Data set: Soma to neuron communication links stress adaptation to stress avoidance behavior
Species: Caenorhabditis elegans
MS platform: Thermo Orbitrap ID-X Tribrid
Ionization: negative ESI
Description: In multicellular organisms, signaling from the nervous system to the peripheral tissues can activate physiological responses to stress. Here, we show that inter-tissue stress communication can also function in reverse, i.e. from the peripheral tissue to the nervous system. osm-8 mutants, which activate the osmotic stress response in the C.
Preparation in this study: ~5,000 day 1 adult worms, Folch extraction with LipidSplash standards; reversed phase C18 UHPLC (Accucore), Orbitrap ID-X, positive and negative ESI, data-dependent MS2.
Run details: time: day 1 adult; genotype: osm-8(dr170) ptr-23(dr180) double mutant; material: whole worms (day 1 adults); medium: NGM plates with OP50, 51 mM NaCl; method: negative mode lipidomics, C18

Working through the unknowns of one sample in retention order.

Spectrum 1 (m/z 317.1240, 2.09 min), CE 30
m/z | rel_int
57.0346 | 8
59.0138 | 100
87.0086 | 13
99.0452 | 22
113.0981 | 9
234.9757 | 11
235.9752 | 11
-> Composition C14H21O8-; not identified further. A better scan would help confirm this. The spectrum may be mixed.
Fragment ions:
  113.0981 = C7H13O-
  99.0452 = C5H7O2-
  87.0086 = C3H3O3-
  59.0138 = C2H3O2-
  57.0346 = C3H5O-

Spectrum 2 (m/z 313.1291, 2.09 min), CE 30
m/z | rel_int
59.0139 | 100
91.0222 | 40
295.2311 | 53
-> Ion formula probably C15H21O7-. A better scan would help confirm this. The spectrum may be mixed.
Fragment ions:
  59.0139 = C2H3O2-

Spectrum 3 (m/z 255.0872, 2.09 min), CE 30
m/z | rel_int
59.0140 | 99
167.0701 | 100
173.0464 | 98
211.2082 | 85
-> Composition C12H15O6-; not identified further. The spectrum may be mixed.
Fragment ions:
  173.0464 = C7H9O5- (C5H6O lost)
  59.0140 = C2H3O2-

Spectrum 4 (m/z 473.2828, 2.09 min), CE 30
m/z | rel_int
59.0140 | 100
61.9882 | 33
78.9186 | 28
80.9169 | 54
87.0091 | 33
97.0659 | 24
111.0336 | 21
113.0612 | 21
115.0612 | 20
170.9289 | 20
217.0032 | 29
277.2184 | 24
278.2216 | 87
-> No formula scored well. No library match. The spectrum may be mixed.

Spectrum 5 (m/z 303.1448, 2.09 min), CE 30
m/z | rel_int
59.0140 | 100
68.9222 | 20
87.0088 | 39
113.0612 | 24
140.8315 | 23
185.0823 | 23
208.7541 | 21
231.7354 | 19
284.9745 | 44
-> Ion formula probably C14H23O7-. The spectrum may be mixed.
Fragment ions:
  185.0823 = C9H13O4-
  113.0612 = C6H9O2-
  87.0088 = C3H3O3-
  59.0140 = C2H3O2-

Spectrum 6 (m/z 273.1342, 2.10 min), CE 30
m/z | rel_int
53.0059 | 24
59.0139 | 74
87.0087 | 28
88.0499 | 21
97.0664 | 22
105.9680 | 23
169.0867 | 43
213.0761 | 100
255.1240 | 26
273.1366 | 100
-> No formula scored well. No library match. The spectrum may be mixed.

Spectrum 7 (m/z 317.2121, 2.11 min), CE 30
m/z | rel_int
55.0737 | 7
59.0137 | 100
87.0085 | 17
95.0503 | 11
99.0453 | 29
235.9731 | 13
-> Ion formula probably C20H29O3-. The spectrum may be mixed.
Fragment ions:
  99.0453 = C5H7O2-
  95.0503 = C6H7O-
  87.0085 = C3H3O3-
  59.0137 = C2H3O2-

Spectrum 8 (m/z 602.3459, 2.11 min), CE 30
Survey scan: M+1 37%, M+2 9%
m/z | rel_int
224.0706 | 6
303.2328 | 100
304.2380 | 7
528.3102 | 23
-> Probably LPC 20:4, C28H50NO7P, as [M+CH3COO]-.
Fragment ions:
  528.3102 = C27H47NO7P- (C3H6O2 lost)
  303.2328 = C20H31O2-

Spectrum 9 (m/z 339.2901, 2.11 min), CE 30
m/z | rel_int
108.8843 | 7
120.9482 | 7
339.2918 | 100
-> Ion formula probably C21H39O3-. A better scan would help confirm this. The spectrum may be mixed.

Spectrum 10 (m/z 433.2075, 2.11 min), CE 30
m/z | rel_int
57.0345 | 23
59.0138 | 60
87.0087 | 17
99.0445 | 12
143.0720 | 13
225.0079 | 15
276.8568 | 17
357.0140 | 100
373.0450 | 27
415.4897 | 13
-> Ion formula probably C20H33O10-. A better scan would help confirm this. Much of the strong signal is not assigned to this ion. The spectrum may be mixed.

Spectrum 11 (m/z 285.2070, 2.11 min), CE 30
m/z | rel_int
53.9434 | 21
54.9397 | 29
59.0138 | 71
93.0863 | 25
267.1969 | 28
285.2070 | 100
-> Ion C16H29O4-, likely [M-H]- of C16H30O4; structure open. The spectrum may be mixed.
Fragment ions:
  285.2070 = precursor
  267.1969 = C16H27O3- (H2O lost)
  59.0138 = C2H3O2-

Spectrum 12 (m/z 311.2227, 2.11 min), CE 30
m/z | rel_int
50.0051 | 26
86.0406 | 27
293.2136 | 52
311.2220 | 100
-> Ion C18H31O4-, likely [M-H]- of C18H32O4; structure open. The spectrum may be mixed.

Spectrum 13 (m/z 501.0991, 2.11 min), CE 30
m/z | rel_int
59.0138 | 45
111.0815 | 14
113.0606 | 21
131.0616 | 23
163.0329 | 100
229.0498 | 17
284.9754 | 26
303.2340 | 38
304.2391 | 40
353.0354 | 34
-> No formula scored well. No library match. The spectrum may be mixed.

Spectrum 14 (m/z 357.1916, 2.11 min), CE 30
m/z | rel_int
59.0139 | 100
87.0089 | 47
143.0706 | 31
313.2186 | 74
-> Composition C18H29O7-; not identified further. A better scan would help confirm this. The spectrum may be mixed.
Fragment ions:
  143.0706 = C7H11O3-
  87.0089 = C3H3O3-
  59.0139 = C2H3O2-

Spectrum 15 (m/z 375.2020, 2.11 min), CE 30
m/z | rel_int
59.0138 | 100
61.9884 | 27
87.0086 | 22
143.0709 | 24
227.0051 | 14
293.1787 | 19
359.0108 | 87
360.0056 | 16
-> Composition C18H31O8-; not identified further. A better scan would help confirm this. The spectrum may be mixed.

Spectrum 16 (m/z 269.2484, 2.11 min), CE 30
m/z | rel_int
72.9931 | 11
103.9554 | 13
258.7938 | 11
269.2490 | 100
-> Ion formula probably C17H33O2-. The spectrum may be mixed.

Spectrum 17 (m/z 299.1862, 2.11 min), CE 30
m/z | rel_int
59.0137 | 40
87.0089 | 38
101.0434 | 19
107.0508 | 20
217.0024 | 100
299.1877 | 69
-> Ion formula probably C16H27O5-. A better scan would help confirm this. The spectrum may be mixed.

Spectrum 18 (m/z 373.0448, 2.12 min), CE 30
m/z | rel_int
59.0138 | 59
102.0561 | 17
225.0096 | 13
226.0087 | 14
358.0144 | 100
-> No formula scored well. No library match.

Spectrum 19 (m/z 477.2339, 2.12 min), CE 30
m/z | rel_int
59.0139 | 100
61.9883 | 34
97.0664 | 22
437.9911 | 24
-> Ion formula probably C22H37O11-. The spectrum may be mixed.
Fragment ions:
  97.0664 = C6H9O-
  59.0139 = C2H3O2-
